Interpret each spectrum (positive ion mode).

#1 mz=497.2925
strong (>30%): 399.3242 [C27H43O2+ (H2O4S lost)] 400.3273
medium (5-30%): 133.1009 [C10H13+] 161.0965 [C11H13O+] 173.0962 [C12H13O+] 241.1598 243.1735 [C17H23O+] 255.1773 [C15H27OS+] 269.1906 270.1930 297.2177 [C21H29O+] 363.3040 [C24H43S+] 381.3147 [C24H45OS+] 382.3155
Interpretation: Ion C27H45O6S+, likely [M+H]+ of C27H44O6S; structure open. Likely class: Steroids and steroid derivatives. It comes off at 444 s.

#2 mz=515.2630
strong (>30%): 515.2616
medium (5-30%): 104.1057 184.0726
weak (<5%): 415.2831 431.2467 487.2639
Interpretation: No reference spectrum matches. No confident formula. Precursor loses CO to 487.2639. Small ions: 104.1057 C5H14NO+. It comes off at 450 s.

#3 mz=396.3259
strong (>30%): 396.3262 [C27H42NO+ precursor]
medium (5-30%): 354.3122 [C25H40N+ (C2H2O lost)] 378.3188 [C27H40N+ (H2O lost)]
weak (<5%): 135.0810 [C9H11O+] 144.0805 [C10H10N+]
Interpretation: Ion C27H42NO+, likely [M+H]+ of C27H41NO; structure open. It comes off at 562 s.

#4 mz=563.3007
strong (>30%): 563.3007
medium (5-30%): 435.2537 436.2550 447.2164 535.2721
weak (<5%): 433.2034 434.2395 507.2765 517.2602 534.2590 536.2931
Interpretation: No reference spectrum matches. No confident formula. Precursor loses HCN to 536.2931, C2H4 to 535.2721, C2H6O to 517.2602. It comes off at 700 s.

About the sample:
Study organism: Homo sapiens
Mass spectrometer: maXis
Dataset: Mattress Dust
